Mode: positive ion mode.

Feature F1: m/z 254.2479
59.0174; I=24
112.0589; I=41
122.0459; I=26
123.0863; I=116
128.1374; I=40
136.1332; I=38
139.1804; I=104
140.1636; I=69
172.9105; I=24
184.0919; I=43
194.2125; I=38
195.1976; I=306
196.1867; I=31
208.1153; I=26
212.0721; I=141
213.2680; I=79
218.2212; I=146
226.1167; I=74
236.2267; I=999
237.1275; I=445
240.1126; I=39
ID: Ion formula probably C16H32NO+. A better scan would help confirm this. Much of the strong signal is not assigned to this ion. RT = 89.8 min

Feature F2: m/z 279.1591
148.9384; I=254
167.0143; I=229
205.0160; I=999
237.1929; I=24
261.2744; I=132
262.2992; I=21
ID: Ion formula C16H23O4+; adduct and structure open. A better scan would help confirm this. Much of the strong signal is not assigned to this ion. RT = 89.9 min

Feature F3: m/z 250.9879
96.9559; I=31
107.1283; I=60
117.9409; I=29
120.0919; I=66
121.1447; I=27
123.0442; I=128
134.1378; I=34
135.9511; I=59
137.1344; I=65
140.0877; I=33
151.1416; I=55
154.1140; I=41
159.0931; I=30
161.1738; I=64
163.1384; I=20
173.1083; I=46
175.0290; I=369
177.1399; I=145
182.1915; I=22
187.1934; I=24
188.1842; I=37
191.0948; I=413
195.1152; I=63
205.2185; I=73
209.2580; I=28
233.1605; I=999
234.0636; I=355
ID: Reads as inorganic or metal-containing ion. A better scan would help confirm this. RT = 89.7 min

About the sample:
Organism or sample type: Homo sapiens
Acquired on: LTQ Orbitrap Velos
Preparation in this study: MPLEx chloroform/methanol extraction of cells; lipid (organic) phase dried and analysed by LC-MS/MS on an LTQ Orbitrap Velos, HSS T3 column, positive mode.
Time: 12 h
Method: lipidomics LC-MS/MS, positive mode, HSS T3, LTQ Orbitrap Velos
Treatment: mock infection (no virus)
Material: primary lung fibroblasts
Study: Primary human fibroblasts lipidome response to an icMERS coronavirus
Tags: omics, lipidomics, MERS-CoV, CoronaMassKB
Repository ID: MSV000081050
